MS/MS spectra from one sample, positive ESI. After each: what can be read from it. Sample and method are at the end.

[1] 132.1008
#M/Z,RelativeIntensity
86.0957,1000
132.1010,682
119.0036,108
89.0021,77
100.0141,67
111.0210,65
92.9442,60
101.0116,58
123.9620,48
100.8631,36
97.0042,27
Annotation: Losses from the precursor: CH2O2 to 86.0957. Ion C6H14NO2+, likely [M+H]+ of C6H13NO2; structure open. This scan alone may not settle the call. Estimated probability 0.87. Observed at 670 s.
Chance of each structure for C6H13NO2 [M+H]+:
- Leucine, CC(C)CC(N)C(=O)O, p=0.45
- Isoleucine, CCC(C)C(N)C(=O)O, p=0.05
- something else, p=0.50

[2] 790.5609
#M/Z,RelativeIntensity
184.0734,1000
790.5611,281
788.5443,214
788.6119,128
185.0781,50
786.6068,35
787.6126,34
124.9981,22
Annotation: Ion C42H81NO10P+, likely [M+H]+ of C42H80NO10P; structure open. Likely class: Glycerophospholipids. Estimated probability 0.90. Observed at 671 s.

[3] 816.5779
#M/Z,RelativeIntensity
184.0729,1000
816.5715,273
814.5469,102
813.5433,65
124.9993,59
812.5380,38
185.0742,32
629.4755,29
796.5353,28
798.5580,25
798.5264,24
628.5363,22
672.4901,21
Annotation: Ion formula probably C44H83NO10P+. Estimated probability 0.64. Observed at 672 s.
Chance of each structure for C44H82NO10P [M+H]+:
- CCCCCCCCCCCCCCC=COC(COC(=O)CCCCCCC1C(=O)CC(O)C1C=CC(O)CCCCC)COP(=O)([O-])OCC[N+](C)(C)C, p=0.08
- CCCCCCCCCCCCCCC=COCC(COP(=O)([O-])OCC[N+](C)(C)C)OC(=O)CCCCCCC1C(O)CC(=O)C1C=CC(O)CCCCC, p=0.05
- something else, p=0.87

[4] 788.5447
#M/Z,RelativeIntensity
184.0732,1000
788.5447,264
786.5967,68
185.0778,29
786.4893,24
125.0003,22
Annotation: Probably PS 36:2, C42H78NO10P, as [M+H]+. Estimated probability 0.84. Observed at 673 s.

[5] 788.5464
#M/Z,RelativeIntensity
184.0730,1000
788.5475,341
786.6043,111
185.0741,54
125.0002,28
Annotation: Probably PS 36:2, C42H78NO10P, as [M+H]+. Estimated probability 0.82. Observed at 674 s.

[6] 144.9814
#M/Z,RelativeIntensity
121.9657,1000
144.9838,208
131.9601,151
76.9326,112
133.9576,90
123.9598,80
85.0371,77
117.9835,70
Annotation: Likely inorganic or metal-containing ion. Estimated probability 0.80. Observed at 675 s.

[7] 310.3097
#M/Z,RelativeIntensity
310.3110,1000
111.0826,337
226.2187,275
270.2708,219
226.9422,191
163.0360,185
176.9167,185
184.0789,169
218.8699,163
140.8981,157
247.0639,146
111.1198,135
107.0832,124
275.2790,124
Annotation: Ion formula probably C20H40NO+. This scan alone may not settle the call. Observed at 676 s.

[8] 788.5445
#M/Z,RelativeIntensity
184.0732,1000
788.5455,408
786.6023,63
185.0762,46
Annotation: Probably PS 36:2, C42H78NO10P, as [M+H]+. Estimated probability 0.84. Observed at 678 s.

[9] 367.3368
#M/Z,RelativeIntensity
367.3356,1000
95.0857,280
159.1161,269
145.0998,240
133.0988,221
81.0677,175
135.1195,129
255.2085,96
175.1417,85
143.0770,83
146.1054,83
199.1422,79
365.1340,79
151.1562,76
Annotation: [M+H-2H2O]+ of C27H46O2; a weak lead is cholest-5-ene-3beta,24-diol, CC(C)C(O)CCC(C)C1CCC2C3CC=C4CC(O)CCC4(C)C3CCC12C or something close to it. Observed at 679 s.

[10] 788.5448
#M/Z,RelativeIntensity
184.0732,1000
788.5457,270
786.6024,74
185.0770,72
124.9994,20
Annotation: Probably PS 36:2, C42H78NO10P, as [M+H]+. Estimated probability 0.83. Observed at 679 s.

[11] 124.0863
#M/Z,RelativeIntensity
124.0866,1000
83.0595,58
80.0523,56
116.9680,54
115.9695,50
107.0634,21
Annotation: Ion formula probably C6H10N3+. Observed at 680 s.

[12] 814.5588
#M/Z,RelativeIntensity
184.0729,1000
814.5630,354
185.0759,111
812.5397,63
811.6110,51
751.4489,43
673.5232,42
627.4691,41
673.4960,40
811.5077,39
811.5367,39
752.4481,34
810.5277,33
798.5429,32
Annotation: Ion C44H81NO10P+, likely [M+H]+ of C44H80NO10P; structure open. Likely class: Glycerophospholipids. Estimated probability 0.79. Observed at 681 s.

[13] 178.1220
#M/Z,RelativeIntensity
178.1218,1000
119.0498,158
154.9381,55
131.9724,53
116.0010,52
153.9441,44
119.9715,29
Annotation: Ion formula probably C11H16NO+. Observed at 683 s.

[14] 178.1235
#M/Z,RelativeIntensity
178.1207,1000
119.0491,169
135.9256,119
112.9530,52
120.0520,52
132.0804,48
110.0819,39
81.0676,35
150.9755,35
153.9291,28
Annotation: Losses from the precursor: C2H6O to 132.0804, C3H9N to 119.0491. Ion formula C11H16NO+; adduct and structure open. This scan alone may not settle the call. Observed at 685 s.

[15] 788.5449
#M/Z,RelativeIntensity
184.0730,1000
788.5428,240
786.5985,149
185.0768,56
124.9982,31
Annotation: Probably PS 36:2, C42H78NO10P, as [M+H]+. Estimated probability 0.83. Observed at 687 s.

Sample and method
Acquired on: maXis
Preparation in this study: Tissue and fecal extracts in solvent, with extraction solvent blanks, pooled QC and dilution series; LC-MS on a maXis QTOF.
Run details: run type: pooled QC
Title: CalTech murine model autism study
